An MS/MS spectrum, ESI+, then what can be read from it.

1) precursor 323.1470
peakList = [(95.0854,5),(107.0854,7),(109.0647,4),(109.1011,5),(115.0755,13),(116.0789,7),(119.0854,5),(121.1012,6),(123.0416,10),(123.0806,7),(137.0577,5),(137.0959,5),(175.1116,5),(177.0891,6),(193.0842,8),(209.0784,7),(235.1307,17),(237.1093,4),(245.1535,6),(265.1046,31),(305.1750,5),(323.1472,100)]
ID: Likely formula C15H24O6 ([M+Na]+, ion C15H24NaO6+). Elutes at 571 s.
Annotated peaks: 95.0854 = C7H11+; 107.0854 = C8H11+; 109.0647 = C7H9O+; 109.1011 = C8H13+; 115.0755 = C6H11O2+; 119.0854 = C9H11+; 121.1012 = C9H13+; 123.0416 = C5H8NaO2+; 137.0577 = C6H10NaO2+; 137.0959 = C9H13O+; 175.1116 = C12H15O+; 177.0891 = C9H14NaO2+; 193.0842 = C9H14NaO3+; 209.0784 = C9H14NaO4+; 235.1307 = C12H20NaO3+ (C3H4O3 lost); 237.1093 = C11H18NaO4+ (C4H6O2 lost); 265.1046 = C12H18NaO5+ (C3H6O lost); 323.1472 = C15H24NaO6+ (precursor)

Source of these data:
Source given for the study: environmental samples
Instrument: Q Exactive
Extract: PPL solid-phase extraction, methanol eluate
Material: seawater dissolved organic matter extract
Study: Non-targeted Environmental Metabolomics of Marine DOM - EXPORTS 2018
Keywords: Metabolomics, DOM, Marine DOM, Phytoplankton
